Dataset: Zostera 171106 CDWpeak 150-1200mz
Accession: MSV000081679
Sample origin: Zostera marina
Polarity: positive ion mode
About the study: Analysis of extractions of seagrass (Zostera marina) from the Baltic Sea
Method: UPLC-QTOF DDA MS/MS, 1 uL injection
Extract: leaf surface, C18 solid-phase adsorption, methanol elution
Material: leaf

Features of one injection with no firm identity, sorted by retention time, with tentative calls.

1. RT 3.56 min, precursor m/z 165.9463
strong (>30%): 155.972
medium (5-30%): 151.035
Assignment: Likely inorganic or metal-containing ion. A better scan would help confirm this.

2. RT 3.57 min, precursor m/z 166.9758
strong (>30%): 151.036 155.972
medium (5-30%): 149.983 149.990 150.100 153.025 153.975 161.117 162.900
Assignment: Likely inorganic or metal-containing ion.

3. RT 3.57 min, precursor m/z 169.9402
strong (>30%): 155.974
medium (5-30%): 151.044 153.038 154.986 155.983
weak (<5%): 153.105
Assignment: Likely inorganic or metal-containing ion.

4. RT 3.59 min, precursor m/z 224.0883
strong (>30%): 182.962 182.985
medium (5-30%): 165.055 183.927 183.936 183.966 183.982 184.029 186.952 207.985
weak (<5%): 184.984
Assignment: Likely inorganic or metal-containing ion.

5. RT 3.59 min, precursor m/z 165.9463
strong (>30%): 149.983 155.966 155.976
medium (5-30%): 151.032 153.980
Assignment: Likely inorganic or metal-containing ion.

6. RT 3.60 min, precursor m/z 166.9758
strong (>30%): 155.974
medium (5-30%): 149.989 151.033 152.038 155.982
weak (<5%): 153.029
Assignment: Likely inorganic or metal-containing ion.

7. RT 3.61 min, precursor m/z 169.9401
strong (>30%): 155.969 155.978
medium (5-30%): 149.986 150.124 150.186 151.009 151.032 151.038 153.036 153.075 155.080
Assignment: Likely inorganic or metal-containing ion.

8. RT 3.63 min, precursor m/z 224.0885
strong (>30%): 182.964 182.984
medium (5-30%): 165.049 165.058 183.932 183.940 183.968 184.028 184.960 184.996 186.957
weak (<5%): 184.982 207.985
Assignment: Likely inorganic or metal-containing ion.

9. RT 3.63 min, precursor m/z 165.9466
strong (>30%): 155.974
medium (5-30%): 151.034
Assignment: Likely inorganic or metal-containing ion. A better scan would help confirm this.

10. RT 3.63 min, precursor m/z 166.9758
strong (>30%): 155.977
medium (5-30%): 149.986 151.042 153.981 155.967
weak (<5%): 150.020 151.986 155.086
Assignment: Likely inorganic or metal-containing ion.

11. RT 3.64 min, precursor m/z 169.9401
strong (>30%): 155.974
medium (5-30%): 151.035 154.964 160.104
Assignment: Likely inorganic or metal-containing ion.

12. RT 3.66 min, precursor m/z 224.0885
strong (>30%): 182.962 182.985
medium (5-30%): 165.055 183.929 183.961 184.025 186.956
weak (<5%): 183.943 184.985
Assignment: Likely inorganic or metal-containing ion.

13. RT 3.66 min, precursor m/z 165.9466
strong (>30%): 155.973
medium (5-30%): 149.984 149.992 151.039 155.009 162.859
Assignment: Likely inorganic or metal-containing ion. A better scan would help confirm this.

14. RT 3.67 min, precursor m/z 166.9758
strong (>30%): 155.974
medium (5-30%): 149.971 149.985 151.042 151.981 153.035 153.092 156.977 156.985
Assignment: Likely inorganic or metal-containing ion. A better scan would help confirm this.

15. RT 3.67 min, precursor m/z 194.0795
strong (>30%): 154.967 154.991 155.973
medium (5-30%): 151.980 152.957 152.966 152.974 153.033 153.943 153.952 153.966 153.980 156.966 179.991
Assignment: Likely inorganic or metal-containing ion. A better scan would help confirm this.

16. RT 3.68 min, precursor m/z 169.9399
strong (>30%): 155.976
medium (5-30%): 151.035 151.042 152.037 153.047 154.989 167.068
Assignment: Likely inorganic or metal-containing ion.

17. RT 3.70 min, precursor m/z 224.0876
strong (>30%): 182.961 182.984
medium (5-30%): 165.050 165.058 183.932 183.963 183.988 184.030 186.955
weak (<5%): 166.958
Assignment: Likely inorganic or metal-containing ion.

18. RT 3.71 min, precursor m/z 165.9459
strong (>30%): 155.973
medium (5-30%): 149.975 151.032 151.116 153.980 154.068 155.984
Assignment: Likely inorganic or metal-containing ion.

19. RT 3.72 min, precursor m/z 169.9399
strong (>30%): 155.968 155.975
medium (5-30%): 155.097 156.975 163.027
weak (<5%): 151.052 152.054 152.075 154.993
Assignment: Likely inorganic or metal-containing ion. A better scan would help confirm this.

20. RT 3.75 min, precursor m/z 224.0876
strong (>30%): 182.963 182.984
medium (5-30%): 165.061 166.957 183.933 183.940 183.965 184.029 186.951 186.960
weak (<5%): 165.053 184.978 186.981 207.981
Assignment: Likely inorganic or metal-containing ion.

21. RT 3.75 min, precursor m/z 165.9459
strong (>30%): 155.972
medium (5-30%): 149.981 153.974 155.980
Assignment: Likely inorganic or metal-containing ion. A better scan would help confirm this.

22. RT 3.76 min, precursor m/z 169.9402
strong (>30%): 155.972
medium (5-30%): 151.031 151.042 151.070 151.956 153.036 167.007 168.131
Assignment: Likely inorganic or metal-containing ion. A better scan would help confirm this.

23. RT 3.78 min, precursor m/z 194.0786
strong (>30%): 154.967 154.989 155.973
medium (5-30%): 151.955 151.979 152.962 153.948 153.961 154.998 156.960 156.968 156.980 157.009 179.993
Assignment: Likely inorganic or metal-containing ion. A better scan would help confirm this.

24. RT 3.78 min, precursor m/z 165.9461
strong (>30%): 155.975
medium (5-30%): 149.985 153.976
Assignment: Likely inorganic or metal-containing ion. A better scan would help confirm this.

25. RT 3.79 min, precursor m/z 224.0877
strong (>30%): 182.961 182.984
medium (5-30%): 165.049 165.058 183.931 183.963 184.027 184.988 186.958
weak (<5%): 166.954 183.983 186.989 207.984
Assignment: Likely inorganic or metal-containing ion.

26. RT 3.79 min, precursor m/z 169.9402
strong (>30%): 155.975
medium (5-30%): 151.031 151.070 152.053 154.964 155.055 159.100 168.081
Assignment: Likely inorganic or metal-containing ion.

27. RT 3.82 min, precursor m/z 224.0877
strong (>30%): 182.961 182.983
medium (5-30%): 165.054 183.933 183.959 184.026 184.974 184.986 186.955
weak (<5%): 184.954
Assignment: Likely inorganic or metal-containing ion.

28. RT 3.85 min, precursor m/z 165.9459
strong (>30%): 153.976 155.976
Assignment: Likely inorganic or metal-containing ion. A better scan would help confirm this.

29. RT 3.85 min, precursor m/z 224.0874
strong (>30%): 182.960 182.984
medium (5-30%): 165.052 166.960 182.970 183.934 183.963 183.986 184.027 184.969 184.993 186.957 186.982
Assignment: Likely inorganic or metal-containing ion.
